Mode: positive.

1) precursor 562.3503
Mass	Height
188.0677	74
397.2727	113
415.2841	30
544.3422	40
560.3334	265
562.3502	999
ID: Ion formula C33H49NNaO5+; adduct and structure open. It comes off at 6.4 min.

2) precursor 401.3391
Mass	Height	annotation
83.0847	45	C6H11+
113.0962	43	C7H13O+
121.0985	52
131.0873	42
133.1021	38
135.1166	49	C10H15+
147.1172	79	C11H15+
149.1329	57	C11H17+
161.1320	65	C12H17+
169.0983	40
171.1192	62
189.1646	54	C14H21+
197.1350	70
199.1448	37
213.1639	65	C16H21+
255.2113	51	C19H27+
283.2631	999	C18H35O2+
284.2687	172
311.2935	113	C20H39O2+ (loss of C7H6)
349.2877	56	C26H37+ (loss of CH8O2)
350.2924	40
367.3122	38
ID: Best ion formula, uncertain: C27H45O2+. (p = 0.83). It comes off at 6.8 min.
Chance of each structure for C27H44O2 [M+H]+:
  alfacalcidol, C=C1C(=CC=C2CCCC3(C)C2CCC3C(C)CCCC(C)C)CC(O)CC1O: 11%
  CC(=O)OC1CCC2(C)C(=CCC3C2CCC2(C)C(C(C)CC(C)C)CCC32)C1: 5%
  not listed: 84%

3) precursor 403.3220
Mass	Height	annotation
105.0706	36
109.1046	34
133.1044	39
135.1163	45	C10H15+
147.1177	63	C11H15+
161.1339	58
175.1481	37
187.1482	37
199.1484	77	C15H19+
209.1343	38
271.2011	38
283.2625	999	C18H35O2+
284.2676	275
295.2439	40
349.2887	59	C26H37+ (loss of 3 H2O)
350.2978	34
367.3007	52	C26H39O+ (loss of 2 H2O)
ID: Best ion formula, uncertain: C26H43O3+. (p = 0.62). It comes off at 6.8 min.
Chance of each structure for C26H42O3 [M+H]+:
  CC(=O)C12CCCCC1CC1C3CC(C)C4(O)CC(O)CCC4(C)C3CCC12C: 7%
  CC1CCOC2C1C1(C)CCC34CC35CCC(O)C(C)(C)C5CCC4C1(C)C2O: 6%
  CC12CCC(O)CC1=CCC1C2CCC2(C)C(CCCC3(O)CCOC3)CCC12: 5%
  C=C1C(O)CC(=CC=C2CCCC3(C)C2CCC3C(C)CCCC(C)O)CC1O: 5%
  not listed: 77%

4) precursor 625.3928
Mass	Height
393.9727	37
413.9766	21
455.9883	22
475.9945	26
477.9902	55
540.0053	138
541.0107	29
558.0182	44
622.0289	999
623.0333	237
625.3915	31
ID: Best ion formula, uncertain: C34H57O10+. The call may need more than this one scan. Some main peaks are unassigned, so the spectrum may be mixed. It comes off at 6.8 min.

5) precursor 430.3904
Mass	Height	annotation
85.0282	44	C4H5O2+
165.0904	86	C10H13O2+
311.2948	999	C20H39O2+
312.2979	266
428.3736	47
430.3944	69	C25H52NO4+ (precursor)
ID: Ion formula C25H52NO4+; adduct and structure open. This scan alone may not settle the call. (p = 0.92). It comes off at 7.4 min.

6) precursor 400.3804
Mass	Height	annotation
115.9661	58
241.1967	54
311.2943	999	C20H39O2+ (loss of C4H11NO)
312.2987	222
367.3342	65
381.3091	62
400.3853	70
ID: Ion formula C24H50NO3+; adduct and structure open. This scan alone may not settle the call. (p = 0.92). It comes off at 7.7 min.
Chance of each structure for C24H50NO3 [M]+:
  2-hydroxyethyl-dimethyl-(2-octadecanoyloxyethyl)azanium, CCCCCCCCCCCCCCCCCC(=O)OCC[N+](C)(C)CCO: 34%
  not listed: 66%

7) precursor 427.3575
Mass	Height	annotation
137.0956	161	C9H13O+
149.0964	100	C10H13O+
163.1125	163	C11H15O+
165.0916	999	C10H13O2+
166.0953	158
177.0894	136
179.1059	72	C11H15O2+
189.1299	73
191.1071	173	C12H15O2+
201.1256	63
203.1068	153	C13H15O2+
203.1458	52
205.1189	179
425.2867	55
ID: C29H47O2+; most likely C29H46O2 as [M+H]+. No structure assigned. (p = 0.71). It comes off at 8.3 min.
Chance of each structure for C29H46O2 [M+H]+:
  CC(C)=CCCC(C)=CCCC(C)CCCC1(C)CCc2c(C)c(O)c(C)c(C)c2O1: 30%
  CC(C)=CCCC(C)=CCCC(C)=CCCC(C)CCc1c(C)c(O)c(C)c(C)c1O: 8%
  not listed: 62%

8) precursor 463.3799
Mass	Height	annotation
81.0721	33
95.0870	55
137.0950	47
149.0952	75	C10H13O+
150.1031	31
151.0807	35
163.1117	86	C11H15O+
165.0910	999	C10H13O2+
166.0940	146
177.0938	106
191.1070	119	C12H15O2+
192.1131	35
203.1043	73
203.1438	60	C14H19O+
205.1224	135	C13H17O2+
206.1268	53
219.1380	58	C14H19O2+
231.1393	71
233.1553	41
245.1501	41
261.1883	31
276.2103	34
427.3538	95
428.3565	30
ID: Best ion formula, uncertain: C29H51O4+. This scan alone may not settle the call. (p = 0.66). It comes off at 8.3 min.
Chance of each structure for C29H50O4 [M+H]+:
  Cc1c(C)c2c(c(C)c1O)CCC(C)(CCCC(C)CCCC(C)(O)CCCC(C)(C)O)O2: 15%
  Cc1c(C)c2c(c(C)c1O)CCC(C)(CCCC(C)CC(O)CC(C)CCCC(C)(C)O)O2: 6%
  not listed: 79%

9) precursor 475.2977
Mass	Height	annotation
251.0466	999	C12H12O4P+
252.0535	173
307.1098	726	C16H20O4P+
308.1196	112
363.1720	699	C20H28O4P+
364.1761	99
419.2269	50
ID: C28H44O4P+; most likely C28H43O4P as [M+H]+. No structure assigned. Class: Organic phosphoric acids and derivatives. (p = 0.90). It comes off at 8.4 min.
Chance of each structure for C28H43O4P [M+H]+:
  bis(2,4-ditert-butylphenyl) hydrogen phosphate, CC(C)(C)c1ccc(OP(=O)(O)Oc2ccc(C(C)(C)C)cc2C(C)(C)C)c(C(C)(C)C)c1: 30%
  bis(2,6-ditert-butylphenyl) hydrogen phosphate, CC(C)(C)c1cccc(C(C)(C)C)c1OP(=O)(O)Oc1c(C(C)(C)C)cccc1C(C)(C)C: 7%
  CC(C)(C)CC(C)(C)c1ccc(OP(=O)(O)Oc2ccc(C(C)(C)CC(C)(C)C)cc2)cc1: 4%
  bis(3,5-ditert-butylphenyl) hydrogen phosphate, CC(C)(C)c1cc(OP(=O)(O)Oc2cc(C(C)(C)C)cc(C(C)(C)C)c2)cc(C(C)(C)C)c1: 3%
  not listed: 56%

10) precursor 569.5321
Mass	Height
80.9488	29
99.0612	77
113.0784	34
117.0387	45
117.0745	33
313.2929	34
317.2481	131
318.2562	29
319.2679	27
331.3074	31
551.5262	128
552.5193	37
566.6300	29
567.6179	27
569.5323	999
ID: Likely inorganic or metal-containing ion. This scan alone may not settle the call. (p = 0.78). It comes off at 8.4 min.

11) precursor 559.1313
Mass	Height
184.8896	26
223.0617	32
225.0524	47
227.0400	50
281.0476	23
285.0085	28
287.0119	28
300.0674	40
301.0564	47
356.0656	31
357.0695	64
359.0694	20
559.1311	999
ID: Likely siloxane background ion. This scan alone may not settle the call. (p = 0.93). It comes off at 8.5 min.

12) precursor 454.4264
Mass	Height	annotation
71.0864	29
85.1012	37
93.0691	50	C7H9+
96.0816	26
121.1007	85	C9H13+
138.1279	727	C9H16N+
139.1303	90
166.1228	781	C10H16NO+
167.1251	114
184.1330	541	C10H18NO2+
185.1372	81
268.3006	216	C18H38N+
269.3031	51
270.3154	999	C18H40N+
271.3190	214
272.3245	23
338.3425	28
352.3586	23
408.4213	357	C27H54NO+ (loss of CH2O2)
409.4237	107
436.4150	238	C28H54NO2+ (loss of H2O)
437.4186	115
ID: Tentatively 10-(octadecylamino)-10-oxodecanoic acid, CCCCCCCCCCCCCCCCCCNC(=O)CCCCCCCCC(=O)O or a related isomer (C28H55NO3, [M+H]+). Class: Fatty Acyls. (p = 0.69). It comes off at 9.2 min.
Chance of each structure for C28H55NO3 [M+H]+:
  10-(octadecylamino)-10-oxodecanoic acid, CCCCCCCCCCCCCCCCCCNC(=O)CCCCCCCCC(=O)O: 69%
  not listed: 31%

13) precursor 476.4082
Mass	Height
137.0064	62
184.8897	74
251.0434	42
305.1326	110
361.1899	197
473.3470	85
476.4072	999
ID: Ion formula C28H55NNaO3+; adduct and structure open. This ion alone may not settle the call. It comes off at 9.3 min.

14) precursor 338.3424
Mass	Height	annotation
69.0708	321	C5H9+
71.0844	173
79.0544	165	C6H7+
81.0699	223	C6H9+
83.0845	563
85.1014	182	C6H13+
86.0608	187	C4H8NO+
93.0708	297	C7H9+
95.0863	480	C7H11+
97.0648	520	C6H9O+
97.1010	999	C7H13+
100.0764	331	C5H10NO+
107.0852	394	C8H11+
109.1018	311	C8H13+
111.0801	366	C7H11O+
111.1167	387	C8H15+
114.0915	424	C6H12NO+
121.1019	470	C9H13+
125.0974	188
128.1078	323	C7H14NO+
135.1163	743	C10H15+
137.1316	175	C10H17+
139.1104	395
142.1216	141
149.1320	594	C11H17+
153.1283	364	C10H17O+
156.1397	189
163.1494	278
177.1628	259
184.1705	179	C11H22NO+
198.1866	158
296.3329	259
303.3036	365	C22H39+ (loss of H2O + NH3)
304.3098	134
321.3138	360
338.3415	536	C22H44NO+ (precursor)
ID: C22H44NO+; most likely C22H43NO as [M+H]+. No structure assigned. Class: Fatty Acyls. (p = 0.96). It comes off at 9.3 min.

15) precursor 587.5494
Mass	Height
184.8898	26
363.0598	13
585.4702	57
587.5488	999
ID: Likely inorganic or metal-containing ion. This scan alone may not settle the call. (p = 0.78). It comes off at 9.9 min.

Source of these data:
Species: Acinonyx jubatus
Mass spectrometer: maXis
Study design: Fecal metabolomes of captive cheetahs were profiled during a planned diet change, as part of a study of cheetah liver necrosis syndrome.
This injection: extract: 50% methanol; material: feces; treatment: diet transition phase 2; method: C18 UHPLC, maXis Q-TOF, positive mode
Title: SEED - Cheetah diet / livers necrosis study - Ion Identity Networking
